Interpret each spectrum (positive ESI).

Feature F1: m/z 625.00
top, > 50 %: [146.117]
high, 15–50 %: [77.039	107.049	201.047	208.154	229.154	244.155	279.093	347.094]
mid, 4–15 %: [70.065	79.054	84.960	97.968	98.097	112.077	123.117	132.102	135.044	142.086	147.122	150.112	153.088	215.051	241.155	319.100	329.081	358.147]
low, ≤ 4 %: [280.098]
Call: Likely inorganic or metal-containing ion. A better scan would help confirm this. Estimated probability 0.78. Retention time: 1.0 min.

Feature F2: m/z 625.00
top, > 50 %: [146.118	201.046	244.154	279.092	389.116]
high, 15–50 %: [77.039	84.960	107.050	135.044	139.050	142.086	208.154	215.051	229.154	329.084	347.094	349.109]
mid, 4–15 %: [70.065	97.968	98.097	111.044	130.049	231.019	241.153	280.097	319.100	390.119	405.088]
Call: Likely inorganic or metal-containing ion. A better scan would help confirm this. Estimated probability 0.78. Retention time: 0.9 min.

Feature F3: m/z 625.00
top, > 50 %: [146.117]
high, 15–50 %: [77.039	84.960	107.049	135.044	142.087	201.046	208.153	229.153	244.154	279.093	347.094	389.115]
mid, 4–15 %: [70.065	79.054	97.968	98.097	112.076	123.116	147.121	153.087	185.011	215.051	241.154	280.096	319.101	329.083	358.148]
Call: Likely inorganic or metal-containing ion. A better scan would help confirm this. Estimated probability 0.78. Retention time: 1.0 min.

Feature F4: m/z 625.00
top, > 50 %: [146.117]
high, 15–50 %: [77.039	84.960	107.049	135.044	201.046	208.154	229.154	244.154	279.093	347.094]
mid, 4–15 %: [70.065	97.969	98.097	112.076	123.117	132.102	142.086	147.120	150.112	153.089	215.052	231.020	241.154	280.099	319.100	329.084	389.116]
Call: Likely inorganic or metal-containing ion. A better scan would help confirm this. Estimated probability 0.78. Retention time: 1.0 min.

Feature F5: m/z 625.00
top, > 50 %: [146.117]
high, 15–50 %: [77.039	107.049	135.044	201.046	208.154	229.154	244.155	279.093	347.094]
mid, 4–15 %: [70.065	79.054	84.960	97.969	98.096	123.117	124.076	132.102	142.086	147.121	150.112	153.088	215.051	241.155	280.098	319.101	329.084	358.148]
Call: Likely inorganic or metal-containing ion. A better scan would help confirm this. Estimated probability 0.78. Retention time: 1.0 min.

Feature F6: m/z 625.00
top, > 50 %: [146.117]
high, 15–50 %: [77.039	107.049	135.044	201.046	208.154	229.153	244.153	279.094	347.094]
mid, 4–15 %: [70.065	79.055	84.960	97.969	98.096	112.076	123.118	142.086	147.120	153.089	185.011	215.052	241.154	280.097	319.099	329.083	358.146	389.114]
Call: Likely inorganic or metal-containing ion. A better scan would help confirm this. Estimated probability 0.78. Retention time: 1.0 min.

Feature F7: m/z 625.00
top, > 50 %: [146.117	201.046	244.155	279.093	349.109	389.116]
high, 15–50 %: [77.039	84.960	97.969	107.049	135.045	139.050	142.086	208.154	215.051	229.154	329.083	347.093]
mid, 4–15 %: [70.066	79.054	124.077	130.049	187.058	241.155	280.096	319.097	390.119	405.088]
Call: Likely inorganic or metal-containing ion. A better scan would help confirm this. Estimated probability 0.78. Retention time: 0.9 min.

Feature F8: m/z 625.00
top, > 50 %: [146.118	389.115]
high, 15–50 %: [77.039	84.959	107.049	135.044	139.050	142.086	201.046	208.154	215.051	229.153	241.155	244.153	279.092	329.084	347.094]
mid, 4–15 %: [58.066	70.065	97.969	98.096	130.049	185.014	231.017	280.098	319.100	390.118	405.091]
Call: Likely inorganic or metal-containing ion. A better scan would help confirm this. Estimated probability 0.78. Retention time: 1.0 min.

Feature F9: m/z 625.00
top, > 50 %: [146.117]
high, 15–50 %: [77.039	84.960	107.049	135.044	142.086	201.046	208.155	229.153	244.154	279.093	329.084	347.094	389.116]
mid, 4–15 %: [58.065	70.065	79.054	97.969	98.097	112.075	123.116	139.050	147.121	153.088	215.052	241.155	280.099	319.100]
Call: Likely inorganic or metal-containing ion. A better scan would help confirm this. Estimated probability 0.78. Retention time: 1.0 min.

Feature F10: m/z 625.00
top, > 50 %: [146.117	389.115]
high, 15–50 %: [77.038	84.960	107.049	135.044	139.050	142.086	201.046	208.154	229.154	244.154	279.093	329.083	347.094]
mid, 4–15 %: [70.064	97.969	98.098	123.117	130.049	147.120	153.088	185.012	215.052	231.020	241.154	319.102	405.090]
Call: Likely inorganic or metal-containing ion. A better scan would help confirm this. Estimated probability 0.78. Retention time: 1.0 min.

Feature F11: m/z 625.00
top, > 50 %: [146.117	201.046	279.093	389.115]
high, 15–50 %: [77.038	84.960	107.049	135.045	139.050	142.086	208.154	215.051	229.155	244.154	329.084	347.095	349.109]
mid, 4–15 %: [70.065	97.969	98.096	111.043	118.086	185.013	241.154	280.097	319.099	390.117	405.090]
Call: Likely inorganic or metal-containing ion. A better scan would help confirm this. Estimated probability 0.78. Retention time: 1.0 min.

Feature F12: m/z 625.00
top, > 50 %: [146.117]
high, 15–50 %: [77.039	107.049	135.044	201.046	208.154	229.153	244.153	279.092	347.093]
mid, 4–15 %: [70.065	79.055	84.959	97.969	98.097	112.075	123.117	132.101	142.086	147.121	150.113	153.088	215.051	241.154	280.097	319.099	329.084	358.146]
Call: Likely inorganic or metal-containing ion. A better scan would help confirm this. Estimated probability 0.78. Retention time: 1.0 min.

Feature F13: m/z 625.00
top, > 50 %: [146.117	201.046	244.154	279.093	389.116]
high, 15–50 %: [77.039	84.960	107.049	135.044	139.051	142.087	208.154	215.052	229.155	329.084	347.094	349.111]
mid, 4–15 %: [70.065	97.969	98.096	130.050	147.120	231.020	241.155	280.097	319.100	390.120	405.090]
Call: Likely inorganic or metal-containing ion. A better scan would help confirm this. Estimated probability 0.78. Retention time: 1.0 min.

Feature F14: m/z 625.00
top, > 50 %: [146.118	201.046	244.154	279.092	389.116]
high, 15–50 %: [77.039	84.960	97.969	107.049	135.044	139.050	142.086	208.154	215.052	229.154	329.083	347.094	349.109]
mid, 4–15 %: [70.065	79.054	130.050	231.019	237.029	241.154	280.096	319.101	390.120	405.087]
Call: Likely inorganic or metal-containing ion. A better scan would help confirm this. Estimated probability 0.78. Retention time: 0.9 min.

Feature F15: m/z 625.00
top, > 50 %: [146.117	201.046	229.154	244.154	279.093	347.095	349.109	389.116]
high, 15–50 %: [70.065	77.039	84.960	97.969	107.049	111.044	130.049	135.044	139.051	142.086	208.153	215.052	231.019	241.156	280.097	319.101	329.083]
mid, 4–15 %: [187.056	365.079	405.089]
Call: Likely inorganic or metal-containing ion. A better scan would help confirm this. Estimated probability 0.78. Retention time: 0.9 min.

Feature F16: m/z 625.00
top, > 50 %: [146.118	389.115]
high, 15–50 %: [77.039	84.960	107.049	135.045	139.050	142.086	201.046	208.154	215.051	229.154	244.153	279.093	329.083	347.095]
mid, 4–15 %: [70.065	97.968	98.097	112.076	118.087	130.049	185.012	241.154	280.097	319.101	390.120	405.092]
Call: Likely inorganic or metal-containing ion. A better scan would help confirm this. Estimated probability 0.78. Retention time: 1.0 min.

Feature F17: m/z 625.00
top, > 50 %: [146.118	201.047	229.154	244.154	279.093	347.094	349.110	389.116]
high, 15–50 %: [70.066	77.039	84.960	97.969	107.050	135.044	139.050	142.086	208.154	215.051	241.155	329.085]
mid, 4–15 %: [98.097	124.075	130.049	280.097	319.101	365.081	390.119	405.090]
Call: Likely inorganic or metal-containing ion. A better scan would help confirm this. Estimated probability 0.78. Retention time: 0.9 min.

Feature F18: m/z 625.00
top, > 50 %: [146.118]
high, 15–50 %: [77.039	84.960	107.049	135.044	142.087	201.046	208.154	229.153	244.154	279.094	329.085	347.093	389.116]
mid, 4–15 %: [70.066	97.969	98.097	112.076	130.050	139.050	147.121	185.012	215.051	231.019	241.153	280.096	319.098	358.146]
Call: Likely inorganic or metal-containing ion. A better scan would help confirm this. Estimated probability 0.78. Retention time: 1.0 min.

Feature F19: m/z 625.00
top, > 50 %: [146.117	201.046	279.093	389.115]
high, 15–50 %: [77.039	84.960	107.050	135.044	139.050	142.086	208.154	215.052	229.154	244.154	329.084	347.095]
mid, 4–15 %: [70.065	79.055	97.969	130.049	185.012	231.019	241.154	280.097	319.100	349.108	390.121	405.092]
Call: Likely inorganic or metal-containing ion. A better scan would help confirm this. Estimated probability 0.78. Retention time: 1.0 min.

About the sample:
Source given for the study: cover crops
Sample: method: UPLC T3 column, positive mode, Q-TOF DIA; material: root exudate; setting: hydroponic
Data set: CoverCrop RootExudates LCMS/MS DIA
Keywords: cover crops, root exudates
